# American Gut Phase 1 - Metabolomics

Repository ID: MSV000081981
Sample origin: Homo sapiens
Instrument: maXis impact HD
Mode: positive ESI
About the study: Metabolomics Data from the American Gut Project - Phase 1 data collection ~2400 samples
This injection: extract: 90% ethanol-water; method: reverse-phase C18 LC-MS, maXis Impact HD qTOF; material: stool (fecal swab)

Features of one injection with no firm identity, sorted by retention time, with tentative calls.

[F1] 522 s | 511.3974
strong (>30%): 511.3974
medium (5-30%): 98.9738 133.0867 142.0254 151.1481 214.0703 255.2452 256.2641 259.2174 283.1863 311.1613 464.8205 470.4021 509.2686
Best ion formula, uncertain: C28H56NaO6+. A better scan would help confirm this.

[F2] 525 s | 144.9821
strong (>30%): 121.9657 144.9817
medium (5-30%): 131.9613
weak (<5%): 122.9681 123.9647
Likely inorganic or metal-containing ion. (p = 0.80)

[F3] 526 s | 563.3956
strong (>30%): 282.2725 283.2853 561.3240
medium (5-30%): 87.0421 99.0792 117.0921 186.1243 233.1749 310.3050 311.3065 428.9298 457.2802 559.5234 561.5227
Best ion formula, uncertain: C33H55O7+. A better scan would help confirm this. Much of the strong signal is not assigned to this ion.

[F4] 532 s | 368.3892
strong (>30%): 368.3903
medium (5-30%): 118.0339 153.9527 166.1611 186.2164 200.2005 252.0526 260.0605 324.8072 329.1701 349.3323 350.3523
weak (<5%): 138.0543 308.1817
Best ion formula, uncertain: C24H50NO+. A better scan would help confirm this.

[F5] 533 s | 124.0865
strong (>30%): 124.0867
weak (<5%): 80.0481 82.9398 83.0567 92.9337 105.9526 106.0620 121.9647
Best ion formula, uncertain: C6H10N3+. A better scan would help confirm this.

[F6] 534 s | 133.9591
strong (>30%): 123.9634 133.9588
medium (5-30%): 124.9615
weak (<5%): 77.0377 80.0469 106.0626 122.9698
Likely inorganic or metal-containing ion. (p = 0.80)

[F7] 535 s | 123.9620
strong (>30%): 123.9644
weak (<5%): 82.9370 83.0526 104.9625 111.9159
Likely inorganic or metal-containing ion. (p = 0.65)

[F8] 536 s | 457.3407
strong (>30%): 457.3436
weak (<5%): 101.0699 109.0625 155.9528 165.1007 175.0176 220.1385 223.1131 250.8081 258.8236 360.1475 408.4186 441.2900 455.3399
Best ion formula, uncertain: C28H45N2O3+. A better scan would help confirm this.

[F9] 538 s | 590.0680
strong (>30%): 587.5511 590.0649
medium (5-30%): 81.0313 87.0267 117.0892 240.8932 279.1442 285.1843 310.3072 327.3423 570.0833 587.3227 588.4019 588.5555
Likely inorganic or metal-containing ion. A better scan would help confirm this. (p = 0.77)

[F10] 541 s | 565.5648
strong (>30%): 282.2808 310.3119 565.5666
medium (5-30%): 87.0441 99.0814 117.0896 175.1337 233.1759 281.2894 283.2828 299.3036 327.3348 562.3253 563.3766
Best ion formula, uncertain: C36H73N2O2+. A better scan would help confirm this.

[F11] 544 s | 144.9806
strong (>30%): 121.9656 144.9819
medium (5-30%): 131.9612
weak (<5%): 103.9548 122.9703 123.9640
Likely inorganic or metal-containing ion. (p = 0.80)

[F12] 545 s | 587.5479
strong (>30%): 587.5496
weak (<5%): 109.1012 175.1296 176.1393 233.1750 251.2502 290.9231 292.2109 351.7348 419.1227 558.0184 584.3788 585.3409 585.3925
Best ion formula, uncertain: C36H72N2NaO2+. Another ion of the same compound would help confirm this.

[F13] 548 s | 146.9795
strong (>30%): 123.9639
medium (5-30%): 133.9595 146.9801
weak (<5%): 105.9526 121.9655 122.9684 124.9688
Likely inorganic or metal-containing ion. (p = 0.80)

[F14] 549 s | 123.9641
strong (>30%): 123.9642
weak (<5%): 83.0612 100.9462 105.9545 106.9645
Likely inorganic or metal-containing ion. (p = 0.80)

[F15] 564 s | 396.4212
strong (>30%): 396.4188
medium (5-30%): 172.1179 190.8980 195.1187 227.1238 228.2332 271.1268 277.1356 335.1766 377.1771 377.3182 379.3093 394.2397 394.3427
Best ion formula, uncertain: C26H54NO+. A better scan would help confirm this.

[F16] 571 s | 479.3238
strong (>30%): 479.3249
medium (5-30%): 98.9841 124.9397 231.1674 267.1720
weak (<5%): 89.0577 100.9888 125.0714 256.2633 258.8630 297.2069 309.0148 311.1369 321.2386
Best ion formula, uncertain: C28H44N2NaO3+. Another ion of the same compound would help confirm this.

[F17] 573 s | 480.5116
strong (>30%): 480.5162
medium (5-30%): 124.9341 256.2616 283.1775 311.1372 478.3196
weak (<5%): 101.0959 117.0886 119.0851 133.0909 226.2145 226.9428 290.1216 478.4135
Best ion formula, uncertain: C32H66NO+. A better scan would help confirm this.

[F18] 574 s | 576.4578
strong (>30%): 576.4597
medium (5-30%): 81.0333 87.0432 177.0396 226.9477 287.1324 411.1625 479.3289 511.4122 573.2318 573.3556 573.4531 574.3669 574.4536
Best ion formula, uncertain: C33H63NNaO5+. Another ion of the same compound would help confirm this.

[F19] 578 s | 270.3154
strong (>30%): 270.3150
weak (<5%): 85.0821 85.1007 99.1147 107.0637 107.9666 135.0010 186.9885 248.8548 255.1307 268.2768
The ion is C18H40N+.

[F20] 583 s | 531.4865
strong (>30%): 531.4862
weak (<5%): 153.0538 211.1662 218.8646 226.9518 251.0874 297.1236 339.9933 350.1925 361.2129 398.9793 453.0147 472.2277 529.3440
Best ion formula, uncertain: C32H64N2NaO2+. Another ion of the same compound would help confirm this.

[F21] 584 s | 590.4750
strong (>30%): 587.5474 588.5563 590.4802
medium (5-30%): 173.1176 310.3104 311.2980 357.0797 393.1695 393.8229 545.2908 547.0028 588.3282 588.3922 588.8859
Best ion formula, uncertain: C34H65NNaO5+. Another ion of the same compound would help confirm this. Much of the strong signal is not assigned to this ion.

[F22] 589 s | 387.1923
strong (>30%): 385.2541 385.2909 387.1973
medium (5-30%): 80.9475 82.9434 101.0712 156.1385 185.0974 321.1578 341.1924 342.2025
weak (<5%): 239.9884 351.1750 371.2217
Low-mass fragments fit 156.1385 C9H18NO+, 101.0712 C4H9N2O+. Formula: undetermined. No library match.

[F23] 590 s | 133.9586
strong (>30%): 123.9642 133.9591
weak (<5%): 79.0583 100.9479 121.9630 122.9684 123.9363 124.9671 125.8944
Likely inorganic or metal-containing ion. (p = 0.80)

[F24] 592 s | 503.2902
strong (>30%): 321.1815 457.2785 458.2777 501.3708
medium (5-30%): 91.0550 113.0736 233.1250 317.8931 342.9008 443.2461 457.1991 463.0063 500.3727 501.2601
Low-mass fragments fit 91.0550 C7H7+. Formula: undetermined. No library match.

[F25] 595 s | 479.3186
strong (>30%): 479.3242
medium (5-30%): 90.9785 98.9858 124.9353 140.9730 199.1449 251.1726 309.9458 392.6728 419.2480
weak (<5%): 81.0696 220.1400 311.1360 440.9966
Low-mass fragments fit 81.0696 C6H9+. Formula: undetermined. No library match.

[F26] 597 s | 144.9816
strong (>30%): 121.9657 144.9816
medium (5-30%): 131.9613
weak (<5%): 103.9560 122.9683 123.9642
Likely inorganic or metal-containing ion. (p = 0.80)

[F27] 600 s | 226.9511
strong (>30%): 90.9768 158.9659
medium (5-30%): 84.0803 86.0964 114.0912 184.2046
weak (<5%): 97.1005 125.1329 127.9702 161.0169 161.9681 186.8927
Likely inorganic or metal-containing ion. (p = 0.80)

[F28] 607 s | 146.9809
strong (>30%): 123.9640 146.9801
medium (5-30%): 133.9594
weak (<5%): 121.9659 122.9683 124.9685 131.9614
Likely inorganic or metal-containing ion. (p = 0.80)

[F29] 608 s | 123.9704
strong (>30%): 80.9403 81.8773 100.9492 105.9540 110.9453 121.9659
Likely inorganic or metal-containing ion. (p = 0.65)
